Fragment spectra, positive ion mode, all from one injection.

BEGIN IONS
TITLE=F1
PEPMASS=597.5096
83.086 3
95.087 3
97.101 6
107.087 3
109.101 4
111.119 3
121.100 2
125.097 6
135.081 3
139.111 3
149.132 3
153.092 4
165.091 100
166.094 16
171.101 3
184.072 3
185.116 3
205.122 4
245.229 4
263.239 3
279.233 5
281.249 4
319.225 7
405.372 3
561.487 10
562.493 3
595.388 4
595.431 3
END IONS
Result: Tentative composition C36H69O6+. Estimated probability 0.76. RT 599 s.
Peak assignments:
279.233 C18H31O2+
165.091 C10H13O2+
153.092 C9H13O2+
125.097 C8H13O+
109.101 C8H13+
97.101 C7H13+

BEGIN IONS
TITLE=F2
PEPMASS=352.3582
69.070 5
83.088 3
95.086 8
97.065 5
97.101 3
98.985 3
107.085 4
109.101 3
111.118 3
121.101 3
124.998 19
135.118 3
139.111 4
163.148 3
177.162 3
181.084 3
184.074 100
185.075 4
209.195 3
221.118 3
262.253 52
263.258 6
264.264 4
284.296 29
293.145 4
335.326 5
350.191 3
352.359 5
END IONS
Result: Neutral losses: C5H8 to 284.296. Low-mass fragments fit 95.086 C7H11+. RT 602 s.

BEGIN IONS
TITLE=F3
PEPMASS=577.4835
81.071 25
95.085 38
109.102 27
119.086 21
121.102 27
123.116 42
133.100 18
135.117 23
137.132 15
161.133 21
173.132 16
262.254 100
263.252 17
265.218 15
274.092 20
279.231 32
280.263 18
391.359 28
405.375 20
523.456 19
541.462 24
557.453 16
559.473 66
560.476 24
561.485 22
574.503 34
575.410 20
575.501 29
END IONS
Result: The ion is C36H65O5+. RT 600 s.

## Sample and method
Organism or sample type: Homo sapiens
MS platform: maXis
Preparation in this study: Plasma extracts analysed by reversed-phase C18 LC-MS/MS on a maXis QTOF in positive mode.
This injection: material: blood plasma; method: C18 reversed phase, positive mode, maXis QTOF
Dataset: ONR - Human-Plasma - QTOF
